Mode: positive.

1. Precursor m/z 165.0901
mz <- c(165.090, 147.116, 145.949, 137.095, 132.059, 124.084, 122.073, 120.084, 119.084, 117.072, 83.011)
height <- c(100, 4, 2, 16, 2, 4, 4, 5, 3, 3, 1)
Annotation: Ion formula C10H13O2+; adduct and structure open. May be an in-source fragment. tR 668 s.

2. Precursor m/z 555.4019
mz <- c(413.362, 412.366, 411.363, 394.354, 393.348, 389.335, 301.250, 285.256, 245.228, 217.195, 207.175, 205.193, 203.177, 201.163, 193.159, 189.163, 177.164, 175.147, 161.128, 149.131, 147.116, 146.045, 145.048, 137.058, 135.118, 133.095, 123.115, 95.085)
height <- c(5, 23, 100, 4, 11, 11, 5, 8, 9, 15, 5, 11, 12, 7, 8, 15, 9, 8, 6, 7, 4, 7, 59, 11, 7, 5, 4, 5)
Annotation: Neutral losses: C6H10O5 to 393.348. Fragments with one fitting formula: 161.128 C7H17N2O2+, 149.131 C11H17+. tR 626 s.

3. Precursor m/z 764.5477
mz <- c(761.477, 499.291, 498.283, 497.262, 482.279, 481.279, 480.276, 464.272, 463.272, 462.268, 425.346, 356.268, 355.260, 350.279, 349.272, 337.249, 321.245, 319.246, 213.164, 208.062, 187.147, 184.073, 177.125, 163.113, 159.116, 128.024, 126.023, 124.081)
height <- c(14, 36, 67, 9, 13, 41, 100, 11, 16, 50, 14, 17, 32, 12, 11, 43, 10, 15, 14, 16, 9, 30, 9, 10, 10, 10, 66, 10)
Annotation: Fragments with one fitting formula: 159.116 C12H15+. tR 624 s.

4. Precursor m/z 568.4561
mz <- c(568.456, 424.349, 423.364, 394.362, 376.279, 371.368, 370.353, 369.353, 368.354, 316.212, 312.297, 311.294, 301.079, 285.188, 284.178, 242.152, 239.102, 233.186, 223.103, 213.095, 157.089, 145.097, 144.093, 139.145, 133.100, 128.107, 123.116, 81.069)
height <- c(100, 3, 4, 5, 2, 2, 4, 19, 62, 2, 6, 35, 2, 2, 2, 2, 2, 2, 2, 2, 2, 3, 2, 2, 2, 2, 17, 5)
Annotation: Fragments with one fitting formula: 123.116 C9H15+, 81.069 C6H9+. tR 579 s.

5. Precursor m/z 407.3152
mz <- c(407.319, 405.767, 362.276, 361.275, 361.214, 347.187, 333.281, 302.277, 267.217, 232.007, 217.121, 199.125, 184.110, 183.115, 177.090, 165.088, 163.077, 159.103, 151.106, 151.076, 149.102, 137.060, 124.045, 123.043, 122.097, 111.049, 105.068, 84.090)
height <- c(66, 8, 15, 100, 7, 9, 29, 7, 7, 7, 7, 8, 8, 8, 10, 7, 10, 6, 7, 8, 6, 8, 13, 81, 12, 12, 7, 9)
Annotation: Fragments with one fitting formula: 122.097 C8H12N+. tR 607 s.

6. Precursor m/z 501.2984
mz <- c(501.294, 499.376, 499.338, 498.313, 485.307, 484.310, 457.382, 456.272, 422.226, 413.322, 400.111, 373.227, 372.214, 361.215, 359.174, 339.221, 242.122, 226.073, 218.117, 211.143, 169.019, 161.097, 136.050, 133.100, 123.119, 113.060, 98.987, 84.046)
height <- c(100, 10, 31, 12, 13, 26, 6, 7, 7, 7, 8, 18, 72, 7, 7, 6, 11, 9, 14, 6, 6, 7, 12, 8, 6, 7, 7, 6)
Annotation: Fragments with one fitting formula: 113.060 C6H9O2+. tR 586 s.

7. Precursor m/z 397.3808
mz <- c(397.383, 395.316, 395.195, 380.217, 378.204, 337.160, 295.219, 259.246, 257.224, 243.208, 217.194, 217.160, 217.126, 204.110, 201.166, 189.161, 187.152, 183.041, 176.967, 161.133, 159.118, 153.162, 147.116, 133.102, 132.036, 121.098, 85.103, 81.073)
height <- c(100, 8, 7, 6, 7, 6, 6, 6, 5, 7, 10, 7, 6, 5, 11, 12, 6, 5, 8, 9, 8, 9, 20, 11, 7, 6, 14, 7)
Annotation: Ion formula C29H49+; adduct and structure open. A better scan would help confirm this. tR 683 s.

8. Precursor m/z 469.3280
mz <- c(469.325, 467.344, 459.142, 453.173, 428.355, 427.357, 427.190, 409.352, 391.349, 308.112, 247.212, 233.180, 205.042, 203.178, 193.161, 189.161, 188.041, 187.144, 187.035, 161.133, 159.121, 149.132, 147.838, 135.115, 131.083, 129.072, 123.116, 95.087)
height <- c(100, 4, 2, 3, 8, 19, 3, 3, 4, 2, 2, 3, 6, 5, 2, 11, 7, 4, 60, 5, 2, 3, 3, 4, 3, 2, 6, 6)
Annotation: Best ion formula, uncertain: C28H46NaO4+. tR 615 s.
Peaks: 123.116 = C9H15+; 149.132 = C11H17+; 161.133 = C12H17+; 187.035 = C9H8NaO3+; 203.178 = C15H23+; 469.325 = precursor

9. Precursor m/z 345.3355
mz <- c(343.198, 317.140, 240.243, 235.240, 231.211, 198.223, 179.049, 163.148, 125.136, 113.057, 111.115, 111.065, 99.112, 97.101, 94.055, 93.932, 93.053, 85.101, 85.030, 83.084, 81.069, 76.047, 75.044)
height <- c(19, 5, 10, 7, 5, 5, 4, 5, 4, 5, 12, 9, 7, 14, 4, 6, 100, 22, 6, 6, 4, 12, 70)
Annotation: Fragments with one fitting formula: 97.101 C7H13+, 85.101 C6H13+, 75.044 C3H7O2+. tR 673 s.

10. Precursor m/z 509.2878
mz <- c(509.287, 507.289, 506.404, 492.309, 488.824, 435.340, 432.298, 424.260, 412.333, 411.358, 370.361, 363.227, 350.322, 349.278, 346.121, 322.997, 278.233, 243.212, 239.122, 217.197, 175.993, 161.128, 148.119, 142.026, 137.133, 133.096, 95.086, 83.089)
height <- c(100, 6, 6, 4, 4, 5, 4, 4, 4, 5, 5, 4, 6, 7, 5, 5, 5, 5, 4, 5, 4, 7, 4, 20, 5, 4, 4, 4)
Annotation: Fragments with one fitting formula: 133.096 C5H13N2O2+, 95.086 C7H11+. tR 579 s.

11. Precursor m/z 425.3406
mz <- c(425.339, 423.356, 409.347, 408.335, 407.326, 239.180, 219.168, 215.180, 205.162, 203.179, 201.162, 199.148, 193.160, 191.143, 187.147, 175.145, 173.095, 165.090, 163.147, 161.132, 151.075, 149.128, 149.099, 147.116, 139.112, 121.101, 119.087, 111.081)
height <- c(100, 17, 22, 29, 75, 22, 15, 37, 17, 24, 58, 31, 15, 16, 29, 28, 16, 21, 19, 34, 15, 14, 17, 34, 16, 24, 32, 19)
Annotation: Ion formula C29H45O2+; adduct and structure open. tR 625 s.

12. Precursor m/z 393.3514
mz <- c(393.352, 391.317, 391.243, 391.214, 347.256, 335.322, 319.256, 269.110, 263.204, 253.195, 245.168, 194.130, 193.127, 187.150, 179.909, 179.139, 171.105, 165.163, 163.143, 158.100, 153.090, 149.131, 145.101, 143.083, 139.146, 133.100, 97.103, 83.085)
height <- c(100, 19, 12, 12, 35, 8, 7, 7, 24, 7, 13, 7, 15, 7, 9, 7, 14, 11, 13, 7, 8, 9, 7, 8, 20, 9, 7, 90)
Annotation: Fragments with one fitting formula: 165.163 C12H21+, 163.143 C7H19N2O2+, 145.101 C11H13+, 83.085 C6H11+. tR 679 s.

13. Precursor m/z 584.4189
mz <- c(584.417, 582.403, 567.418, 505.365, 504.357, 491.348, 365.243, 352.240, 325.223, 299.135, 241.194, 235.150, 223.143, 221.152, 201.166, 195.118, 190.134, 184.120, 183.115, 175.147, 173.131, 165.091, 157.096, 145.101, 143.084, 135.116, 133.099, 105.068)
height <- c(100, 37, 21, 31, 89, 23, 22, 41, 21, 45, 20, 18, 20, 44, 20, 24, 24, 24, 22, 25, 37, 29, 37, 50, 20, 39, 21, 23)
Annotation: Fragments with one fitting formula: 173.131 C13H17+, 145.101 C11H13+, 135.116 C10H15+. tR 670 s.

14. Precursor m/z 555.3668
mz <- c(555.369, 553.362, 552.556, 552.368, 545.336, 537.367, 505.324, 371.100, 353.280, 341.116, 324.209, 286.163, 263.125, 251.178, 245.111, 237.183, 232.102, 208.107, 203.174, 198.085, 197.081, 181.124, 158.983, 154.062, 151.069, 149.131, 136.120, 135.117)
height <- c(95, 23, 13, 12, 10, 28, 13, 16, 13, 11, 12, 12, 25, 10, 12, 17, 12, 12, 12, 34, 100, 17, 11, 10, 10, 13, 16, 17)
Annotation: Fragments with one fitting formula: 135.117 C10H15+. tR 661 s.

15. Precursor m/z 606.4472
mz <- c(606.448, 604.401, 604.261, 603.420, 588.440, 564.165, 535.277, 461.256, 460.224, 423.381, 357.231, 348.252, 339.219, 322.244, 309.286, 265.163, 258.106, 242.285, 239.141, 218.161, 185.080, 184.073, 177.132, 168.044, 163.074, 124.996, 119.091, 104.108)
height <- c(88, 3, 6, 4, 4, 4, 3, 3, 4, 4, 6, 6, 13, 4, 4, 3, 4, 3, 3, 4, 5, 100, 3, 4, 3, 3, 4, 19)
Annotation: Tentatively the lipid LPC 24:1 (C32H64NO7P, [M+H]+). A better scan would help confirm this. tR 629 s.
Peaks: 184.073 = C5H15NO4P+; 185.080 = C9H13O4+; 423.381 = C27H51O3+; 606.448 = precursor

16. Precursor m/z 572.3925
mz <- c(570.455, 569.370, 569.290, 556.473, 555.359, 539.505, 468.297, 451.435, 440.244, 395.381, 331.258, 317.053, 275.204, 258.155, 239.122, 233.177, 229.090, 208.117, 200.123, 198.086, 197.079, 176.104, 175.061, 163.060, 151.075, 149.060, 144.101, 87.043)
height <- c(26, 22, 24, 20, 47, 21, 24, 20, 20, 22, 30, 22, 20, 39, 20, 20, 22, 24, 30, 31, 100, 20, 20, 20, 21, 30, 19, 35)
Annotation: Fragments with one fitting formula: 87.043 C4H7O2+. tR 661 s.

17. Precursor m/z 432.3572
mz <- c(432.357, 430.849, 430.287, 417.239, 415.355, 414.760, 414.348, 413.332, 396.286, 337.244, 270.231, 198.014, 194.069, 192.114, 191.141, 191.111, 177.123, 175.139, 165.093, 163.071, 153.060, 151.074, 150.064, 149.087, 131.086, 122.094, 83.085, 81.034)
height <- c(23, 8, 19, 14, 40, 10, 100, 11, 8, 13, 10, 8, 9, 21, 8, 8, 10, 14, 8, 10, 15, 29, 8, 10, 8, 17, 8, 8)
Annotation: Candidate ion formulas, none certain: C26H46N3O2+, score 0.65. The first would be C26H45N3O2 as [M+H]+. Assuming C26H46N3O2+: fragment formulas: 414.348 C26H44N3O+, 131.086 C10H11+, 83.085 C6H11+, 81.034 C5H5O+. tR 645 s.

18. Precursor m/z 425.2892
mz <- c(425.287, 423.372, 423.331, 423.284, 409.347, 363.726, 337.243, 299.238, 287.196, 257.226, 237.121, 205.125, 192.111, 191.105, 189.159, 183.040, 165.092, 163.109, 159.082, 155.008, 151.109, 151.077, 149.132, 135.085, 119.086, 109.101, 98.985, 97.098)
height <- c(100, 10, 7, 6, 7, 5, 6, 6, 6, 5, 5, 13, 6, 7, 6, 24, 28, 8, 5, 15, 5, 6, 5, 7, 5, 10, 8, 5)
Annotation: Fragments with one fitting formula: 149.132 C11H17+, 109.101 C8H13+. tR 604 s.

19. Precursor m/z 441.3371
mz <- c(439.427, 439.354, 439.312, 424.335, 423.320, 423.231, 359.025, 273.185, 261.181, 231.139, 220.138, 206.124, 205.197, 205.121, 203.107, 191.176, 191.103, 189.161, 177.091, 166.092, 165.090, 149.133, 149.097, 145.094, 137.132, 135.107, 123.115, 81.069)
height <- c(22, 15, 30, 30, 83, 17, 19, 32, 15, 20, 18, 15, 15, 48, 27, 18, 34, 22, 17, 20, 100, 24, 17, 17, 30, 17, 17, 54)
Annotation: Best ion formula, uncertain: C29H45O3+. tR 683 s.

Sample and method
Species: Mus musculus
Mass spectrometer: maXis
This injection: health: autism spectrum disorder model
Title: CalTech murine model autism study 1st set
